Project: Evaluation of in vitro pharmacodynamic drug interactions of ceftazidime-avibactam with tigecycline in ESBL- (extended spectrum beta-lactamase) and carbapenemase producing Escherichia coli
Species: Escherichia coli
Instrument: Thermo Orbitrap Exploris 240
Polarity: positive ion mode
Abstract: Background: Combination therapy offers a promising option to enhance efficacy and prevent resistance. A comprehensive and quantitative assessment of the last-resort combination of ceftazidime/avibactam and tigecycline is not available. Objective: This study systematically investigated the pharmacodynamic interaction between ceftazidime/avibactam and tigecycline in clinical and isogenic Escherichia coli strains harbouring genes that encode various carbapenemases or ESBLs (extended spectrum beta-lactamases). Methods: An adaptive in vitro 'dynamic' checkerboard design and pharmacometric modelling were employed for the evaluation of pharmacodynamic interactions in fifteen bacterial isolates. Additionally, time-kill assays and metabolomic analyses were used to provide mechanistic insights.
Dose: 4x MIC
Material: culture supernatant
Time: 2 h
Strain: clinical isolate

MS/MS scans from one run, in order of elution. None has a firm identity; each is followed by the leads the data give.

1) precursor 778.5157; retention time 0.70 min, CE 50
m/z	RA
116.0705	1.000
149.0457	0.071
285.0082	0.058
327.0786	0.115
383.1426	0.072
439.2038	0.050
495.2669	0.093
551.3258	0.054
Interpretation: Small ions: 149.0457 C6H5N4O+, 116.0705 C5H10NO2+.

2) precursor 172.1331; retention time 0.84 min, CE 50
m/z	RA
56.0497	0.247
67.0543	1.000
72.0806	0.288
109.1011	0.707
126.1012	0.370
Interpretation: Ion C9H18NO2+, likely [M+H]+ of C9H17NO2; structure open. Confidence 0.80.
Candidates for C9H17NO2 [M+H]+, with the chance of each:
- 1-Amino-4-ethylcyclohexanecarboxylic acid, CCC1CCC(N)(C(=O)O)CC1: 0.29
- gabapentin, NCC1(CC(=O)O)CCCCC1: 0.03
- none of these: 0.68
Assigned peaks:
- 56.0497 = C3H6N+
- 67.0543 = C5H7+
- 72.0806 = C4H10N+
- 109.1011 = C8H13+ loss of CH5NO2

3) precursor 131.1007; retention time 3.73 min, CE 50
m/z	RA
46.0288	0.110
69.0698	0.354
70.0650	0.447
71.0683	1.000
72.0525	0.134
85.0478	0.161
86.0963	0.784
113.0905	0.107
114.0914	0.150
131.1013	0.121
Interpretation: Composition C5H12N3O+; not identified further. The selected precursor is its M+1 isotope peak. The spectrum may be mixed.

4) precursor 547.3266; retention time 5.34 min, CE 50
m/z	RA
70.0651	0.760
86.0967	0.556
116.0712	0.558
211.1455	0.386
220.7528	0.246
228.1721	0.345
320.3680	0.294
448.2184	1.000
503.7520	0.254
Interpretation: Small ions: 86.0967 C5H12N+, 70.0651 C4H8N+. Commonly read as 86.0967 (leucine or isoleucine immonium), 70.0651 (proline immonium), though other structures fit.

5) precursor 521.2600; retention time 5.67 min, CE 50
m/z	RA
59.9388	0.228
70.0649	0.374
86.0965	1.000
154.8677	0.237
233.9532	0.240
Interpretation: Small ions: 86.0965 C5H12N+, 70.0649 C4H8N+. Commonly read as 86.0965 (leucine or isoleucine immonium), 70.0649 (proline immonium), though other structures fit.

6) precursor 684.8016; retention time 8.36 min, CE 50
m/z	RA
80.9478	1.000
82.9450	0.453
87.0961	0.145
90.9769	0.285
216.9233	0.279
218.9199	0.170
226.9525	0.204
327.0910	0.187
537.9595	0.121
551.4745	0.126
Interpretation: Likely inorganic or metal-containing ion. Confidence 0.80.

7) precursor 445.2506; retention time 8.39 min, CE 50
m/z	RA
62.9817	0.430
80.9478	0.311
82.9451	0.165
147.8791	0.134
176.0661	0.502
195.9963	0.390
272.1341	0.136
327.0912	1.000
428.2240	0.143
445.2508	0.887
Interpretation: Losses from the precursor: NH3 to 428.2240.

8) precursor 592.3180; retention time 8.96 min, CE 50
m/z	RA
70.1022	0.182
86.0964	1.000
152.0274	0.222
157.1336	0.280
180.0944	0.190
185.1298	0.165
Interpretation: Small ions: 157.1336 C8H17N2O+, 86.0964 C5H12N+. Commonly read as 86.0964 (leucine or isoleucine immonium), though other structures fit.

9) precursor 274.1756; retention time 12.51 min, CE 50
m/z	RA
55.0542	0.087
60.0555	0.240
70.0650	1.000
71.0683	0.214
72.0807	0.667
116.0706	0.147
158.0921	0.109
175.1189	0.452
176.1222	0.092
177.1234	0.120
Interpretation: Ion C12H24N3O4+, likely [M+H]+ of C12H23N3O4; structure open. Confidence 0.81. The spectrum may be mixed.
Assigned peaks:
- 55.0542 = C4H7+
- 70.0650 = C4H8N+
- 72.0807 = C4H10N+
- 116.0706 = C5H10NO2+
- 158.0921 = C6H12N3O2+

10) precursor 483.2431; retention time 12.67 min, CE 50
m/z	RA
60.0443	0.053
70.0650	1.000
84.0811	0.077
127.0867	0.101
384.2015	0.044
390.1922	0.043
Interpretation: Small ions: 127.0867 C6H11N2O+, 84.0811 C5H10N+, 70.0650 C4H8N+, 60.0443 C2H6NO+. Commonly read as 70.0650 (proline immonium), though other structures fit.

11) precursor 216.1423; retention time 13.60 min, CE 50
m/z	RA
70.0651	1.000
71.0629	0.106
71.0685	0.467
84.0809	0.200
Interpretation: [M+H]+ of C10H18N2O3; probably H-Pro-Val-OH, CC(C)C(NC(=O)C1CCCN1)C(=O)O or a near isomer. The selected precursor is its M+1 isotope peak. Confidence 0.73.

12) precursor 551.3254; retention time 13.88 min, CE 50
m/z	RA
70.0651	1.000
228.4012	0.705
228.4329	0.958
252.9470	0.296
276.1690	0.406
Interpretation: Composition C20H43N10O8+; not identified further. This ion alone may not settle the call. Some main peaks are unassigned, so the spectrum may be mixed.

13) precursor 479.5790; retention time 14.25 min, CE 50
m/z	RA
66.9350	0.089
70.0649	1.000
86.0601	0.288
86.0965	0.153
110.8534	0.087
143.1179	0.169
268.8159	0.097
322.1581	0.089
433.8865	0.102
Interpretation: Small ions: 143.1179 C7H15N2O+, 86.0965 C5H12N+, 86.0601 C4H8NO+, 70.0649 C4H8N+. Commonly read as 86.0965 (leucine or isoleucine immonium), 70.0649 (proline immonium), though other structures fit. The spectrum may be mixed.

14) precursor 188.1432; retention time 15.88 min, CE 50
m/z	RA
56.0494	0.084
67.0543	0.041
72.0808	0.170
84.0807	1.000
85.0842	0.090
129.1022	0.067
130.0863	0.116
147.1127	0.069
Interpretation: Ion C13H18N+, likely [M+H]+ of C13H17N; structure open. Confidence 0.72.
Candidates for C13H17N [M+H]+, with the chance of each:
- 5-methyl-1-[(1S)-1-phenylethyl]-2,3-dihydropyrrole, CC1=CCCN1C(C)c1ccccc1: 0.17
- 3-methyl-2-prop-2-enyl-3,4-dihydro-1H-isoquinoline, C=CCN1Cc2ccccc2CC1C: 0.06
- 4-(2-ethenylphenyl)piperidine, C=Cc1ccccc1C1CCNCC1: 0.04
- none of these: 0.73
Assigned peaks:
- 56.0494 = C3H6N+
- 67.0543 = C5H7+
- 72.0808 = C4H10N+
- 84.0807 = C5H10N+
